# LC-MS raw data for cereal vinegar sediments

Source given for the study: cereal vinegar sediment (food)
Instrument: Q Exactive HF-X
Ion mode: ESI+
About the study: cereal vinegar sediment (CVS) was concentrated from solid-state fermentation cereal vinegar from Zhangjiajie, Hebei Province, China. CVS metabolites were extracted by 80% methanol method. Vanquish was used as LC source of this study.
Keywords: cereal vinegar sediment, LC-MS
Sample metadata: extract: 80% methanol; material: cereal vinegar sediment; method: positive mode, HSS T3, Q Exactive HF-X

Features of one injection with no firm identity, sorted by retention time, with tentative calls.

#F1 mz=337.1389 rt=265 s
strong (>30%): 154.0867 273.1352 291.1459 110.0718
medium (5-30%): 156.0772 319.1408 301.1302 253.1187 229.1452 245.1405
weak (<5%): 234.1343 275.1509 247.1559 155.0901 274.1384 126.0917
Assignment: Low-mass fragments fit 156.0772 C6H10N3O2+, 154.0867 C8H12NO2+, 110.0718 C5H8N3+. Often a marker: 110.0718 (histidine immonium); isomers are possible. Formula: undetermined. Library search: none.

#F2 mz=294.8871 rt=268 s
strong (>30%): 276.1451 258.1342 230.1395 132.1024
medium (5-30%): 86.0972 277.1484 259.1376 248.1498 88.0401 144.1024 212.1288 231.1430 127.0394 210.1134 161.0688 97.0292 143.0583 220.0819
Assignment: Low-mass fragments fit 88.0401 C3H6NO2+, 86.0972 C5H12N+. Often a marker: 86.0972 (leucine or isoleucine immonium); isomers are possible. Formula: undetermined. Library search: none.

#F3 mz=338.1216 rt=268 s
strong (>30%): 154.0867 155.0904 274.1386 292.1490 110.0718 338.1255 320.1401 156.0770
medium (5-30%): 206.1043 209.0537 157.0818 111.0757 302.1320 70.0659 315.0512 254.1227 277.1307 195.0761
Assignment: Low-mass fragments fit 156.0770 C6H10N3O2+, 154.0867 C8H12NO2+, 110.0718 C5H8N3+, 70.0659 C4H8N+. Often a marker: 110.0718 (histidine immonium), 70.0659 (proline immonium); isomers are possible. Formula: undetermined. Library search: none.

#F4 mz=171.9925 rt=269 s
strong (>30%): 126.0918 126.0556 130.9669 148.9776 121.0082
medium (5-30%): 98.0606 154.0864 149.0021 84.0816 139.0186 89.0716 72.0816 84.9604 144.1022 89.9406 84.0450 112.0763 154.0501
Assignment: Formula: undetermined. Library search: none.

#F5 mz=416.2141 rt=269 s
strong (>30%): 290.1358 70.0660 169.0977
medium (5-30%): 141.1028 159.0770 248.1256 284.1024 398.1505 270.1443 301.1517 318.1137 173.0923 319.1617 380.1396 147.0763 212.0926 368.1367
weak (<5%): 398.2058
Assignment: Likely formula C17H29N5O7 ([M+H]+, ion C17H30N5O7+).
Assigned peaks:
  m/z 70.0660 C4H8N+
  m/z 141.1028 C7H13N2O+
  m/z 147.0763 C5H11N2O3+
  m/z 159.0770 C6H11N2O3+
  m/z 169.0977 C8H13N2O2+
  m/z 173.0923 C7H13N2O3+
  m/z 212.0926 C10H14NO4+
  m/z 248.1256 C9H18N3O5+ loss of C8H12N2O2
  m/z 284.1024 C12H16N2O6+•
  m/z 290.1358 C11H20N3O6+ loss of C6H10N2O
  m/z 301.1517 C12H21N4O5+ loss of C5H9NO2
  m/z 319.1617 C12H23N4O6+ loss of C5H7NO
  m/z 398.2058 C17H28N5O6+ loss of H2O

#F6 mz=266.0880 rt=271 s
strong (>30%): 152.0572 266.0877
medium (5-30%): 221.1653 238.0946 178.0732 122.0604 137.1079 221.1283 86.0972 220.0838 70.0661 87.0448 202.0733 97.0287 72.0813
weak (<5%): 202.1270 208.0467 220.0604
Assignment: Losses from the precursor: CO to 238.0946. Low-mass fragments fit 97.0287 C5H5O2+, 87.0448 C4H7O2+, 72.0813 C4H10N+. Ranked ion formulas (unconfirmed): C10H20NO3S2+ 0.18. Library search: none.

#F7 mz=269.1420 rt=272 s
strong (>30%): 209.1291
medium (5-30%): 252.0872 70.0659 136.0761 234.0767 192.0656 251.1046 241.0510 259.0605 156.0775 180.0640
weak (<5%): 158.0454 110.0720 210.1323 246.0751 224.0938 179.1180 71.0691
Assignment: Low-mass fragments fit 136.0761 C8H10NO+, 70.0659 C4H8N+. Often a marker: 136.0761 (tyrosine immonium), 70.0659 (proline immonium); isomers are possible. Formula: undetermined. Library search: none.

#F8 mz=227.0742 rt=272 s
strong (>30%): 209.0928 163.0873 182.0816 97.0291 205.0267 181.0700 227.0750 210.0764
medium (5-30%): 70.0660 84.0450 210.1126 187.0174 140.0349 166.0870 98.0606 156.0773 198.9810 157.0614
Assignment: Losses from the precursor: CH2O2 to 181.0700. Low-mass fragments fit 166.0870 C9H12NO2+, 157.0614 C6H9N2O3+, 156.0773 C6H10N3O2+, 97.0291 C5H5O2+. Formula: undetermined. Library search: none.

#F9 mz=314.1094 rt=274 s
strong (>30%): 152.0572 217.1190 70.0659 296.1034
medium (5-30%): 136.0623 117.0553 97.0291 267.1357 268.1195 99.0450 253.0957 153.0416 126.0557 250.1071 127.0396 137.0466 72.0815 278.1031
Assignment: Tentative composition C11H16N5O6+.
Assigned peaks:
  m/z 70.0659 C4H8N+
  m/z 72.0815 C4H10N+
  m/z 97.0291 C5H5O2+
  m/z 99.0450 C5H7O2+
  m/z 117.0553 C5H9O3+ loss of C6H7N5O3
  m/z 126.0557 C6H8NO2+ loss of C5H8N4O4
  m/z 127.0396 C6H7O3+ loss of C5H9N5O3
  m/z 136.0623 C5H6N5+ loss of C6H10O6
  m/z 137.0466 C5H5N4O+ loss of C6H11NO5
  m/z 152.0572 C5H6N5O+ loss of C6H10O5
  m/z 153.0416 C5H5N4O2+ loss of C6H11NO4

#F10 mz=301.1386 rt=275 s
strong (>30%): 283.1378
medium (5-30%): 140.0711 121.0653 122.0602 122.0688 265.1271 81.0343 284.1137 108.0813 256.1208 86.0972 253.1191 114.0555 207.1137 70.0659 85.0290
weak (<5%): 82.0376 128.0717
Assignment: Low-mass fragments fit 140.0711 C7H10NO2+, 122.0602 C7H8NO+, 121.0653 C8H9O+, 114.0555 C5H8NO2+, 108.0813 C7H10N+, 86.0972 C5H12N+, 85.0290 C4H5O2+, 81.0343 C5H5O+, 70.0659 C4H8N+. Formula: undetermined. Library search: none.

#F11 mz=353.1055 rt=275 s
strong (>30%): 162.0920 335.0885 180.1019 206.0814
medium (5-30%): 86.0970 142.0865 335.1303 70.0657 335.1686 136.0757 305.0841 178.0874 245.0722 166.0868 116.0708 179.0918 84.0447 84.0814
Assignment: Low-mass fragments fit 142.0865 C7H12NO2+, 116.0708 C5H10NO2+, 86.0970 C5H12N+, 84.0814 C5H10N+, 84.0447 C4H6NO+, 70.0657 C4H8N+. Often a marker: 86.0970 (leucine or isoleucine immonium), 70.0657 (proline immonium); isomers are possible. Formula: undetermined. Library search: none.

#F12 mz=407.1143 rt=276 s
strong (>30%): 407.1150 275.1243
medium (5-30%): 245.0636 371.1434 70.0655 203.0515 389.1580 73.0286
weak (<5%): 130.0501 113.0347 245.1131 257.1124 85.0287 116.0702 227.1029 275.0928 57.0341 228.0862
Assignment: Losses from the precursor: C6H10O5 to 245.0636. Low-mass fragments fit 130.0501 C5H8NO3+, 113.0347 C4H5N2O2+, 85.0287 C4H5O2+, 73.0286 C3H5O2+, 70.0655 C4H8N+, 57.0341 C3H5O+. Often a marker: 70.0655 (proline immonium); isomers are possible. Formula: undetermined. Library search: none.

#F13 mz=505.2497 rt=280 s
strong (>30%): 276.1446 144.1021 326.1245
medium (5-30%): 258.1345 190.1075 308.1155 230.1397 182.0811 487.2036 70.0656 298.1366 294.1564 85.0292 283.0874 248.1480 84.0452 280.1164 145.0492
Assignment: Low-mass fragments fit 144.1021 C7H14NO2+, 85.0292 C4H5O2+, 84.0452 C4H6NO+, 70.0656 C4H8N+. Formula: undetermined. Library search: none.

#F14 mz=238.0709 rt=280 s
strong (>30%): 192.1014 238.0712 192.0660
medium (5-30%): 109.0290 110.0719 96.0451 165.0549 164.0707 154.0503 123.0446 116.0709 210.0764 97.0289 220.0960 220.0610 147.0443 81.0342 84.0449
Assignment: Tentative composition C11H12NO5+.
Assigned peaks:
  m/z 81.0342 C5H5O+ loss of C6H7NO4
  m/z 84.0449 C4H6NO+ loss of C7H6O4
  m/z 96.0451 C5H6NO+ loss of C6H6O4
  m/z 97.0289 C5H5O2+ loss of C6H7NO3
  m/z 109.0290 C6H5O2+ loss of C5H7NO3
  m/z 123.0446 C7H7O2+ loss of C4H5NO3
  m/z 147.0443 C9H7O2+ loss of C2H5NO3
  m/z 154.0503 C7H8NO3+ loss of C4H4O2
  m/z 164.0707 C9H10NO2+ loss of C2H2O3
  m/z 165.0549 C9H9O3+ loss of C2H3NO2
  m/z 192.0660 C10H10NO3+ loss of CH2O2
  m/z 210.0764 C10H12NO4+ loss of CO
  m/z 220.0610 C11H10NO4+ loss of H2O
  m/z 238.0712 precursor

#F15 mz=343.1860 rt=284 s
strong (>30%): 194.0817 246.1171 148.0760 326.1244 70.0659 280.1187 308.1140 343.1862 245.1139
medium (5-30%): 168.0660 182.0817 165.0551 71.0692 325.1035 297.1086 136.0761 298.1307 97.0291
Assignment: Low-mass fragments fit 168.0660 C8H10NO3+, 136.0761 C8H10NO+, 97.0291 C5H5O2+, 70.0659 C4H8N+. Often a marker: 70.0659 (proline immonium); isomers are possible. Formula: undetermined. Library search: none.

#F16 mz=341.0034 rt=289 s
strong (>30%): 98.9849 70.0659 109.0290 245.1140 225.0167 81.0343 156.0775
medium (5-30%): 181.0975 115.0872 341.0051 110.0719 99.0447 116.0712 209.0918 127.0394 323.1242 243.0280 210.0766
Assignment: Losses from the precursor: H3PO4 to 243.0280. Low-mass fragments fit 127.0394 C6H7O3+, 116.0712 C5H10NO2+, 115.0872 C5H11N2O+, 110.0719 C5H8N3+, 109.0290 C6H5O2+, 99.0447 C5H7O2+, 81.0343 C5H5O+, 70.0659 C4H8N+. Often a marker: 110.0719 (histidine immonium), 70.0659 (proline immonium); isomers are possible. Formula: undetermined. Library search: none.

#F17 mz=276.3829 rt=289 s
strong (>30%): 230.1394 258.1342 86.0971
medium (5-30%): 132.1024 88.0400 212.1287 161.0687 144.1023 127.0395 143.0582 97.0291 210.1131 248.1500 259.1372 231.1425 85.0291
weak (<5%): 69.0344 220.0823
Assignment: Formula: undetermined. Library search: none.

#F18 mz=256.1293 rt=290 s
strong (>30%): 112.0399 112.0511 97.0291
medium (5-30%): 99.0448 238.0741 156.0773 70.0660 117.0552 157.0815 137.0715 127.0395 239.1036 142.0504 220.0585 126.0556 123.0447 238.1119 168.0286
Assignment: Tentative composition C11H18N3O4+.
Assigned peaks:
  m/z 70.0660 C4H8N+ loss of C7H10N2O4
  m/z 97.0291 C5H5O2+ loss of C6H13N3O2
  m/z 99.0448 C5H7O2+ loss of C6H11N3O2
  m/z 112.0399 C5H6NO2+ loss of C6H12N2O2
  m/z 112.0511 C4H6N3O+ loss of C7H12O3
  m/z 117.0552 C5H9O3+ loss of C6H9N3O
  m/z 123.0447 C7H7O2+ loss of C4H11N3O2
  m/z 126.0556 C6H8NO2+ loss of C5H10N2O2
  m/z 127.0395 C6H7O3+ loss of C5H11N3O
  m/z 137.0715 C7H9N2O+ loss of C4H9NO3
  m/z 142.0504 C6H8NO3+ loss of C5H10N2O
  m/z 156.0773 C6H10N3O2+ loss of C5H8O2
  m/z 239.1036 C11H15N2O4+ loss of NH3

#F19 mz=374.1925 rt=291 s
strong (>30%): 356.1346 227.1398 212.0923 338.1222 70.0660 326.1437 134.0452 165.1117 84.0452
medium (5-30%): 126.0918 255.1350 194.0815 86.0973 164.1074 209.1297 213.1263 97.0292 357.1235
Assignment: Low-mass fragments fit 164.1074 C10H14NO+, 126.0918 C7H12NO+, 97.0292 C5H5O2+, 86.0973 C5H12N+, 84.0452 C4H6NO+. Often a marker: 86.0973 (leucine or isoleucine immonium), 84.0452 (glutamate or glutamine fragment); isomers are possible. Formula: undetermined. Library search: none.

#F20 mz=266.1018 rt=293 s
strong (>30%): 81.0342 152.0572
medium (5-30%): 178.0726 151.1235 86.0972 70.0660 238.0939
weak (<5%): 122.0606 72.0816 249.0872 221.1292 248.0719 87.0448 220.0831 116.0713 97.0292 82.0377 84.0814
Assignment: Tentative composition C13H16NO5+. Another ion of the same compound would help confirm this.
Assigned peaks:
  m/z 70.0660 C4H8N+ loss of C9H8O5
  m/z 72.0816 C4H10N+ loss of C9H6O5
  m/z 81.0342 C5H5O+ loss of C8H11NO4
  m/z 86.0972 C5H12N+ loss of C8H4O5
  m/z 122.0606 C7H8NO+ loss of C6H8O4
  m/z 178.0726 C6H12NO5+ loss of C7H4

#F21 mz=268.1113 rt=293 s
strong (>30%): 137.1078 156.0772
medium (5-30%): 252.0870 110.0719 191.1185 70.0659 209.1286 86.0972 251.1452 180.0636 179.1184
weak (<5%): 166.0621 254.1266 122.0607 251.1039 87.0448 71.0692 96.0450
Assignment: Low-mass fragments fit 156.0772 C6H10N3O2+, 137.1078 C8H13N2+, 110.0719 C5H8N3+, 86.0972 C5H12N+, 70.0659 C4H8N+. Ranked ion formulas (unconfirmed): C12H18N3O2S+ 0.48. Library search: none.

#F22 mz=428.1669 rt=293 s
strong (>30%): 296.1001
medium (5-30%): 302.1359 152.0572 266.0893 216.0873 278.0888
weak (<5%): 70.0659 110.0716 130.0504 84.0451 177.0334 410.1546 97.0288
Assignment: Ranked ion formulas (unconfirmed): C19H30N3O4S2+ 0.36. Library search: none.

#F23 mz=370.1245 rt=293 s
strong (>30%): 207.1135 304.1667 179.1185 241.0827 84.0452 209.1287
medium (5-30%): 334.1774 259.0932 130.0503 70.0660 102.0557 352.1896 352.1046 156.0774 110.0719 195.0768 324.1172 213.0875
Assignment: Tentative composition C15H20N3O8+.
Assigned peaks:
  m/z 70.0660 C4H8N+
  m/z 84.0452 C4H6NO+
  m/z 102.0557 C4H8NO2+
  m/z 110.0719 C5H8N3+
  m/z 130.0503 C5H8NO3+
  m/z 156.0774 C6H10N3O2+
  m/z 179.1185 C10H15N2O+ loss of C5H5NO7
  m/z 195.0768 C9H11N2O3+ loss of C6H9NO5
  m/z 207.1135 C11H15N2O2+ loss of C4H5NO6
  m/z 209.1287 C11H17N2O2+ loss of C4H3NO6
  m/z 213.0875 C9H13N2O4+ loss of C6H7NO4
  m/z 241.0827 C10H13N2O5+ loss of C5H7NO3
  m/z 259.0932 C10H15N2O6+ loss of C5H5NO2

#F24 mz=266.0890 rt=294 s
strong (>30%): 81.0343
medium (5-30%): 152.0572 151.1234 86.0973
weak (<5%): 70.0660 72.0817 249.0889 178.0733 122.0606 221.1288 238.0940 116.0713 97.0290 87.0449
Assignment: Low-mass fragments fit 86.0973 C5H12N+, 81.0343 C5H5O+. Formula: undetermined. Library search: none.

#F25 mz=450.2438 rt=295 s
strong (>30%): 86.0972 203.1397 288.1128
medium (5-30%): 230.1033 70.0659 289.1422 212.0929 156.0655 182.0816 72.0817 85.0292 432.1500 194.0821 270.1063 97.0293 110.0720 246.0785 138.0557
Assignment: Low-mass fragments fit 138.0557 C7H8NO2+, 110.0720 C5H8N3+, 97.0293 C5H5O2+, 86.0972 C5H12N+, 85.0292 C4H5O2+, 70.0659 C4H8N+. Often a marker: 86.0972 (leucine or isoleucine immonium), 70.0659 (proline immonium); isomers are possible. Formula: undetermined. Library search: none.
